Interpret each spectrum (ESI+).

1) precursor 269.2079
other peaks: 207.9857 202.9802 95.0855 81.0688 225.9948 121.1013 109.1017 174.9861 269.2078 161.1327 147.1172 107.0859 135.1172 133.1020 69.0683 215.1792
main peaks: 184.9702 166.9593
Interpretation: Unknown. RT = 501 s

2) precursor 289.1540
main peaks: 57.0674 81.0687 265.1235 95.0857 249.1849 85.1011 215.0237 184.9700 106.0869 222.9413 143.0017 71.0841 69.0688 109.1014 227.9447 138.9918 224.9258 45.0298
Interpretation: Composition C12H27NaO4P+; not identified further. Another ion of the same compound would help confirm this. Much of the strong signal is not assigned to this ion. RT = 508 s

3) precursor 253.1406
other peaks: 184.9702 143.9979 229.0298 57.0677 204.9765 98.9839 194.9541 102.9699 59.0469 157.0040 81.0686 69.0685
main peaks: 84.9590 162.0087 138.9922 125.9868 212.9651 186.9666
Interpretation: Ion formula probably C12H22NaO4+. This spectrum alone may not be enough to confirm it. Much of the strong signal is not assigned to this ion. RT = 489 s

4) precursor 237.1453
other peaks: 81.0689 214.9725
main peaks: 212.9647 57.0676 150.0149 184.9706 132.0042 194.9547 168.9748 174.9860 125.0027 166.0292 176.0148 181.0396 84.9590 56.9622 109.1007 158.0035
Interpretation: Ion formula probably C14H21O3+. This spectrum alone may not be enough to confirm it. Much of the strong signal is not assigned to this ion. RT = 485 s

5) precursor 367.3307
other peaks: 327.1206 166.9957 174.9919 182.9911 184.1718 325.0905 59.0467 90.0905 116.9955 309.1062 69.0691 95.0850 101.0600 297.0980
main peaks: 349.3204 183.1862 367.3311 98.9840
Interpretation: Neutral losses: H2O to 349.3204. Fragments with one fitting formula: 90.0905 C4H12NO+. RT = 483 s

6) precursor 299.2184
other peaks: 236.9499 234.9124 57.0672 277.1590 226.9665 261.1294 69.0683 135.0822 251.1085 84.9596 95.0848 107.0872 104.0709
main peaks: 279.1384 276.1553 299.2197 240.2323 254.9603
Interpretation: Unassigned. RT = 495 s

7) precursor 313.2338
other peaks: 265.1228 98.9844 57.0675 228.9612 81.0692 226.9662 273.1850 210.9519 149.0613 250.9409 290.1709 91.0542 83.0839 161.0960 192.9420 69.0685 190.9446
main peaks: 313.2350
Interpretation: Fragments with one fitting formula: 91.0542 C7H7+. Commonly read as 91.0542 (benzyl or tropylium), though other structures fit. RT = 506 s

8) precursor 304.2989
other peaks: 213.2416 276.1558 256.9568 243.1175 280.1418 261.1283 69.0686 [C5H9+] 220.9355 238.9455 84.9586 265.1407 138.9906 135.1166
main peaks: 91.0536 [C7H7+] 212.2376 [C14H30N+ (C7H8 lost)] 304.3000 [precursor] 279.1380 58.0628
Interpretation: Composition C21H38N+; not identified further. Class: Benzene and substituted derivatives. A better scan would help confirm this. Estimated probability 0.98. RT = 493 s

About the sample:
Organism: Taonia atomaria
Mass spectrometer: LCMS-qTOF
Preparation in this study: Algal surface extracted for 5 s in methanol; analysed by LC-qTOF mass spectrometry.
Material: algal surface extract
Extract: methanol, 5 s surface dip
Project: Taonia atomaria EMPREINTES project
Repository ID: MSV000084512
